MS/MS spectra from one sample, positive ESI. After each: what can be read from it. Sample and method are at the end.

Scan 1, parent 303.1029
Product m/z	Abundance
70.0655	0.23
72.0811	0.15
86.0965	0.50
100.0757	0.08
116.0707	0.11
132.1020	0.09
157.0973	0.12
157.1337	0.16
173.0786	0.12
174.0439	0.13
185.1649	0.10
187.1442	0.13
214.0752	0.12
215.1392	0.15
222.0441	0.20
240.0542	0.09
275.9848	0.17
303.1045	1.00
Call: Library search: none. Formula: undetermined. By mass alone: 157.1337 C8H17N2O+, 157.0973 C7H13N2O2+, 132.1020 C6H14NO2+, 116.0707 C5H10NO2+, 100.0757 C5H10NO+, 86.0965 C5H12N+, 72.0811 C4H10N+, 70.0655 C4H8N+. Eluted at 0.5 min.

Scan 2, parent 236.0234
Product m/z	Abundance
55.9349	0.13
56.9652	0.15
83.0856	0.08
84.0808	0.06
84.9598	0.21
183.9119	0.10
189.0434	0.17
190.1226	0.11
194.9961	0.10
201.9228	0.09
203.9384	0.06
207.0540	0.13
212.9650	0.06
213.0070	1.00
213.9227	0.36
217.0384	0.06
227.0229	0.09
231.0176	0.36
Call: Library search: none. Formula: undetermined. By mass alone: 84.0808 C5H10N+. Eluted at 1.2 min.

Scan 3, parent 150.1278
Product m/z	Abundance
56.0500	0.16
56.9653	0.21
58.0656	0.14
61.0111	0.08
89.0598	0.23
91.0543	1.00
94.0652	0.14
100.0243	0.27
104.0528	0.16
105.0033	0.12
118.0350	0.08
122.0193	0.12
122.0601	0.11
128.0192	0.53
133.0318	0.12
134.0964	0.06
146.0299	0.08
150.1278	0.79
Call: The ion is C10H16N+. Eluted at 0.6 min.

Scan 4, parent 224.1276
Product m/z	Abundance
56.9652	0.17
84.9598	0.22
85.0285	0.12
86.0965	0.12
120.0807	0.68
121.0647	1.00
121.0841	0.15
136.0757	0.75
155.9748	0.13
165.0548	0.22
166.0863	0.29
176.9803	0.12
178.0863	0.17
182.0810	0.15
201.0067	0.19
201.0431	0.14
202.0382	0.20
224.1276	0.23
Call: Tentative composition C12H18NO3+. (p = 0.80). Eluted at 1.1 min.
Assigned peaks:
m/z 224.1276 precursor
m/z 182.0810 C9H12NO3+ (loss of C3H6)
m/z 178.0863 C10H12NO2+ (loss of C2H6O)
m/z 166.0863 C9H12NO2+ (loss of C3H6O)
m/z 165.0548 C9H9O3+ (loss of C3H9N)
m/z 136.0757 C8H10NO+ (loss of C4H8O2)
m/z 121.0647 C8H9O+
m/z 120.0807 C8H10N+
m/z 86.0965 C5H12N+
m/z 85.0285 C4H5O2+

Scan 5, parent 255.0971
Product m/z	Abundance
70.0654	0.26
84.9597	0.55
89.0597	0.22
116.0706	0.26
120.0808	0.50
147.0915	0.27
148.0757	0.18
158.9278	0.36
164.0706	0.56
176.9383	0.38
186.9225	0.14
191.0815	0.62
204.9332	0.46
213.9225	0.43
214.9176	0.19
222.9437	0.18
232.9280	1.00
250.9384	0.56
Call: Tentative composition C11H15N2O5+. This spectrum alone may not be enough to confirm it. Some main peaks are unassigned, so the spectrum may be mixed. Eluted at 1.1 min.

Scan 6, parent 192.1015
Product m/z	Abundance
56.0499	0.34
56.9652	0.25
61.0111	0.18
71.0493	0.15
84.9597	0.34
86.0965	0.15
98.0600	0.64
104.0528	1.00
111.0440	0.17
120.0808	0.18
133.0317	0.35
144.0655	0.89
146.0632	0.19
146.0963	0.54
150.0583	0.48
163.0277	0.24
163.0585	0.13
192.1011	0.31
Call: Tentative composition C11H14NO2+. Some main peaks are unassigned, so the spectrum may be mixed. Eluted at 1.0 min.

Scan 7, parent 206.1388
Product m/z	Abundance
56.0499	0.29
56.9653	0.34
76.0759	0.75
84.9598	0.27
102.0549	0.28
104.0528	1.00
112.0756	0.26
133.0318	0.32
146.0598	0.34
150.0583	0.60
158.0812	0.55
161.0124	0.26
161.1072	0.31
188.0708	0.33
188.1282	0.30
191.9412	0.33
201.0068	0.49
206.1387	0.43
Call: Ion C9H20NO4+, likely [M+H]+ of C9H19NO4; structure open. Some main peaks are unassigned, so the spectrum may be mixed. Eluted at 1.3 min.

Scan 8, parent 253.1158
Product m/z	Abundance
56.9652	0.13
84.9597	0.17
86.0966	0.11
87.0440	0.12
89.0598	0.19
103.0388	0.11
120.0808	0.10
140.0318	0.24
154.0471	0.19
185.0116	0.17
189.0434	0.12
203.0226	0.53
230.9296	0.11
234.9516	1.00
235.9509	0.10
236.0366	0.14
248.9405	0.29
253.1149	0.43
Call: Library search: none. Formula: undetermined. By mass alone: 103.0388 C4H7O3+, 89.0598 C4H9O2+, 87.0440 C4H7O2+, 86.0966 C5H12N+. Eluted at 1.3 min.

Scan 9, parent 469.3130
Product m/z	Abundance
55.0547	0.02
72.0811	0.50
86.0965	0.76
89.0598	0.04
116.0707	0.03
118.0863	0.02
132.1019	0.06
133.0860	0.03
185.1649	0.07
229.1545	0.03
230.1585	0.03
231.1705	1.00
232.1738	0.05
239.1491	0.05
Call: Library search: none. Formula: undetermined. By mass alone: 132.1019 C6H14NO2+, 86.0965 C5H12N+, 72.0811 C4H10N+. Eluted at 0.6 min.

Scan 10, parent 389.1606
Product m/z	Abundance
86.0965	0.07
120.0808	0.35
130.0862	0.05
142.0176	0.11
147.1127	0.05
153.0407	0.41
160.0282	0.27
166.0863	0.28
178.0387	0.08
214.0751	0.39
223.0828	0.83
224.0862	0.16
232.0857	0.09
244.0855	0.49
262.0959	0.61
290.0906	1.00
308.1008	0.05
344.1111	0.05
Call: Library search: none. Formula: undetermined. By mass alone: 120.0808 C8H10N+, 86.0965 C5H12N+. Eluted at 0.5 min.

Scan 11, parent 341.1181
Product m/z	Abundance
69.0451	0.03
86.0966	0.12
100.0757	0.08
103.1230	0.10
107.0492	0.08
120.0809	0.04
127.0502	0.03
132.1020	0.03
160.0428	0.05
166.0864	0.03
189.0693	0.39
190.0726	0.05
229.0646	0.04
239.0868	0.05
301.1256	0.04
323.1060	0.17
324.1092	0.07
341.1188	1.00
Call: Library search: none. Formula: undetermined. By mass alone: 132.1020 C6H14NO2+, 127.0502 C5H7N2O2+, 120.0809 C8H10N+, 107.0492 C7H7O+, 103.1230 C5H15N2+, 100.0757 C5H10NO+, 86.0966 C5H12N+, 69.0451 C3H5N2+. Eluted at 0.5 min.

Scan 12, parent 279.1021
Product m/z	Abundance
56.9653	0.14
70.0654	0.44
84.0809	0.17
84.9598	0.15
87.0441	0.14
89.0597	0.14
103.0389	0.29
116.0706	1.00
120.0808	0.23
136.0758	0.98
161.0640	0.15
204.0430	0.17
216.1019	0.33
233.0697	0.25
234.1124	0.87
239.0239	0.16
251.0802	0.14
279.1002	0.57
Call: [M+H]+ of C10H18N2O5S; a weak lead is gamma-Glutamylmethionine, CSCCC(NC(=O)CCC(N)C(=O)O)C(=O)O or something close to it. This spectrum alone may not be enough to confirm it. (p = 0.50). Eluted at 0.8 min.
Ranked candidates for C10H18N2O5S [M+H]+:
gamma-Glutamylmethionine, CSCCC(NC(=O)CCC(N)C(=O)O)C(=O)O (37%)
something else (63%)
Assigned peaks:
m/z 279.1002 precursor
m/z 161.0640 C7H13O2S+
m/z 136.0758 C8H10NO+
m/z 120.0808 C8H10N+
m/z 116.0706 C5H10NO2+
m/z 103.0389 C4H7O3+
m/z 89.0597 C4H9O2+
m/z 87.0441 C4H7O2+
m/z 84.0809 C5H10N+
m/z 70.0654 C4H8N+

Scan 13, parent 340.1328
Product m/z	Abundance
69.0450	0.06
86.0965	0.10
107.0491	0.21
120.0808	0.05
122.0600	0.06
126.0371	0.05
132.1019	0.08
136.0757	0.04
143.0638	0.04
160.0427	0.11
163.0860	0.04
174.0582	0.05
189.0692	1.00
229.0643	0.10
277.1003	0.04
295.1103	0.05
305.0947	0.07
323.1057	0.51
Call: [M+H]+ of C15H21N3O4S, probably CC1(C)SC(CNC(=O)C(N)c2ccc(O)cc2)NC1C(=O)O. Class: Carboxylic acids and derivatives. (p = 0.72). Eluted at 0.5 min.
Ranked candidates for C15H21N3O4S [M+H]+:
CC1(C)SC(CNC(=O)C(N)c2ccc(O)cc2)NC1C(=O)O (72%)
something else (28%)
Assigned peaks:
m/z 323.1057 C15H19N2O4S+ (loss of NH3)
m/z 305.0947 C15H17N2O3S+ (loss of H2O + NH3)
m/z 295.1103 C14H19N2O3S+ (loss of CH3NO)
m/z 277.1003 C14H17N2O2S+ (loss of CH5NO2)
m/z 229.0643 C9H13N2O3S+
m/z 189.0692 C7H13N2O2S+ from *NCC1NC(C(=O)O)C(C)(C)S1
m/z 174.0582 C7H12NO2S+ from *CC1NC(C(=O)O)C(C)(C)S1
m/z 163.0860 C9H11N2O+
m/z 160.0427 C6H10NO2S+ from *C1NC(C(=O)O)C(C)(C)S1
m/z 143.0638 C6H11N2S+
m/z 136.0757 C8H10NO+
m/z 132.1019 C6H14NO2+
m/z 126.0371 C6H8NS+
m/z 122.0600 C7H8NO+ from *C(N)c1ccc(O)cc1
m/z 120.0808 C8H10N+
m/z 107.0491 C7H7O+
m/z 86.0965 C5H12N+
m/z 69.0450 C3H5N2+

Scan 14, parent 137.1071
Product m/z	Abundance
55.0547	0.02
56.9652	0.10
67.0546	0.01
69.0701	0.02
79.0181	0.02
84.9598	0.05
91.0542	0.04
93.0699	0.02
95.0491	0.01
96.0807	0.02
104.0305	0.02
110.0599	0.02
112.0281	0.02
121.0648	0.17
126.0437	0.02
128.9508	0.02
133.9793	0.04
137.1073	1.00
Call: Tentative composition C8H13N2+. This ion alone may not settle the call. Eluted at 1.3 min.

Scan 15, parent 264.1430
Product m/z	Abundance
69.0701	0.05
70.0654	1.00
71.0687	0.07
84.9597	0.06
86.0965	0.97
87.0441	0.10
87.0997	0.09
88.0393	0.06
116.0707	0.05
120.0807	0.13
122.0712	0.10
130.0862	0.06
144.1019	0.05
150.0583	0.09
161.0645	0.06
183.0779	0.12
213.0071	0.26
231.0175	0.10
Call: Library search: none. Formula: undetermined. By mass alone: 144.1019 C7H14NO2+, 130.0862 C6H12NO2+, 122.0712 C6H8N3+, 120.0807 C8H10N+, 88.0393 C3H6NO2+, 87.0441 C4H7O2+, 86.0965 C5H12N+, 70.0654 C4H8N+, 69.0701 C5H9+. Eluted at 1.1 min.

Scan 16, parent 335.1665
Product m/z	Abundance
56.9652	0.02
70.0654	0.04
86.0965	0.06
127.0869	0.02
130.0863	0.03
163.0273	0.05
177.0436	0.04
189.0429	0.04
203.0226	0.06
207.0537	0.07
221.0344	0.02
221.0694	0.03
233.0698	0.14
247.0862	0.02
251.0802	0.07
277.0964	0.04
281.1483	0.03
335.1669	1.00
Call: Reads as calcium adduct ion (CaC13H31N2O3S+). (p = 0.54). Eluted at 0.7 min.

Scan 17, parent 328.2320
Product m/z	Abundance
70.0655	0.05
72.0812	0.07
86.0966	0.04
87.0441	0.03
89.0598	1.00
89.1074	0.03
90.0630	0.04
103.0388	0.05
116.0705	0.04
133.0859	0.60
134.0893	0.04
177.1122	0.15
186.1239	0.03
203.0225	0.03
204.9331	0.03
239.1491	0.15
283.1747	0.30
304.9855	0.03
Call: Ion C14H34NO7+, likely [M+NH4]+ of C14H30O7; structure open. Class: Organooxygen compounds. (p = 0.87). Eluted at 0.7 min.
Ranked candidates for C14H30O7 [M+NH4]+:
CCOCCOCCOCCOCCOCCOCCO (54%)
something else (46%)
Assigned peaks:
m/z 283.1747 C12H27O7+ (loss of C2H7N)
m/z 239.1491 C10H23O6+ (loss of C4H11NO)
m/z 177.1122 C8H17O4+
m/z 103.0388 C4H7O3+
m/z 89.0598 C4H9O2+

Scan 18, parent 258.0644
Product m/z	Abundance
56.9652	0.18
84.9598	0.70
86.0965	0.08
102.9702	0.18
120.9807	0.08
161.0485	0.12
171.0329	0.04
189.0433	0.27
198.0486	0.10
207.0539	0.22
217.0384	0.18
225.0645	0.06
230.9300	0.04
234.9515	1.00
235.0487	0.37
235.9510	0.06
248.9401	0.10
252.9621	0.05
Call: Reads as calcium adduct ion (CaC9H16NO5+). (p = 0.54). Eluted at 1.6 min.

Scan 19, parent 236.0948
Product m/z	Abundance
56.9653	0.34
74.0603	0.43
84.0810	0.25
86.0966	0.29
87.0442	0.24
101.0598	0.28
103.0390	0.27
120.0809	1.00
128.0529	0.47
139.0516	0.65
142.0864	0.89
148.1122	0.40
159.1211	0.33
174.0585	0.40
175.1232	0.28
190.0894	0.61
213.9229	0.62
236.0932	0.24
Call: Tentative composition C9H18NO4S+. (p = 0.55). Eluted at 0.6 min.
Assigned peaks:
m/z 236.0932 precursor
m/z 190.0894 C8H16NO2S+ (loss of CH2O2)
m/z 174.0585 C7H12NO2S+ (loss of C2H6O2)
m/z 142.0864 C7H12NO2+ (loss of C2H6O2S)
m/z 128.0529 C6H10NS+
m/z 120.0809 C8H10N+
m/z 103.0390 C4H7O3+
m/z 101.0598 C5H9O2+
m/z 87.0442 C4H7O2+
m/z 86.0966 C5H12N+
m/z 84.0810 C5H10N+
m/z 74.0603 C3H8NO+

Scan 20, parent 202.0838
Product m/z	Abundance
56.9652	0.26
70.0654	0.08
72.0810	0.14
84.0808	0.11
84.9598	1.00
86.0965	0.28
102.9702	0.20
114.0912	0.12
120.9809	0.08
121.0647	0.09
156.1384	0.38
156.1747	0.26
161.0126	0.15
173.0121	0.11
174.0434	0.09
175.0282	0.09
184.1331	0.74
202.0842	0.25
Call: The ion is C10H13NNaO2+. This ion alone may not settle the call. Some main peaks are unassigned, so the spectrum may be mixed. Eluted at 1.3 min.

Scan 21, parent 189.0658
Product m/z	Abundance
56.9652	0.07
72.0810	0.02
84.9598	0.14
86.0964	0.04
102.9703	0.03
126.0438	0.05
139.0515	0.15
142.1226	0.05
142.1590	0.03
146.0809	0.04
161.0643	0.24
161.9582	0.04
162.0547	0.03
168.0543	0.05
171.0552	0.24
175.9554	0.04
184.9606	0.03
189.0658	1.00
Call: Tentative composition C10H9N2O2+. Eluted at 1.4 min.

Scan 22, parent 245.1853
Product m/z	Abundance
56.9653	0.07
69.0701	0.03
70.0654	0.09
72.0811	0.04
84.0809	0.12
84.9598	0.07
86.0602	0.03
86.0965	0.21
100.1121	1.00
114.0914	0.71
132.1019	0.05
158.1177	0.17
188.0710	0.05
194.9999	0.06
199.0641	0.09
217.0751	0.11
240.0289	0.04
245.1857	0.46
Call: Ion C12H25N2O3+, likely [M+H]+ of C12H24N2O3; structure open. Class: Carboxylic acids and derivatives. (p = 0.79). Eluted at 0.9 min.
Assigned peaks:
m/z 245.1857 precursor
m/z 158.1177 C8H16NO2+ (loss of C4H9NO)
m/z 132.1019 C6H14NO2+
m/z 114.0914 C6H12NO+
m/z 100.1121 C6H14N+
m/z 86.0965 C5H12N+
m/z 84.0809 C5H10N+
m/z 72.0811 C4H10N+
m/z 70.0654 C4H8N+

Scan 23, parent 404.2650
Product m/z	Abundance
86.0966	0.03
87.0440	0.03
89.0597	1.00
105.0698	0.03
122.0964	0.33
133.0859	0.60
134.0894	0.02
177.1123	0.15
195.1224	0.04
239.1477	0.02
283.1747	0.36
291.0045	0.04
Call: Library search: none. Tentative formulas, best first: C20H38NO7+ (84% of fragment height). By mass alone: 122.0964 C8H12N+, 89.0597 C4H9O2+. Eluted at 1.6 min.

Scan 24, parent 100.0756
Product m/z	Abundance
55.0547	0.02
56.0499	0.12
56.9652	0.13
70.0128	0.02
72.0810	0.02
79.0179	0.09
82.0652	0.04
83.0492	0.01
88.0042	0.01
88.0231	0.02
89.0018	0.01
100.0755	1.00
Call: Tentative composition C5H10NO+. Possibly formed in the source. Eluted at 0.9 min.

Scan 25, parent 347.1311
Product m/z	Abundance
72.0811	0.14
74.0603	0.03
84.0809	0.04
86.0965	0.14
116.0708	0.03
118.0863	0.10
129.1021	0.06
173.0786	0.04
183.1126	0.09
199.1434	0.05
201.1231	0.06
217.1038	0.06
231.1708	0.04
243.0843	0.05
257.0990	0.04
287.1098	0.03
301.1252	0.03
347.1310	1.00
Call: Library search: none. Tentative formulas, best first: C11H19N6O7+ (96% of fragment height). Losses from the precursor: CH2O2 to 301.1252, C2H4O2 to 287.1098. By mass alone: 129.1021 C6H13N2O+, 118.0863 C5H12NO2+, 116.0708 C5H10NO2+, 86.0965 C5H12N+, 84.0809 C5H10N+, 74.0603 C3H8NO+, 72.0811 C4H10N+. Eluted at 0.9 min.

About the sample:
Organism: Homo sapiens
Mass spectrometer: Q Exactive
Study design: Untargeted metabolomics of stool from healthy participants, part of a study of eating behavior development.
Run details: method: C18 RP-UHPLC, Q Exactive, positive mode; material: stool; extract: ethanol-water (9:1); clinical group: healthy
Project: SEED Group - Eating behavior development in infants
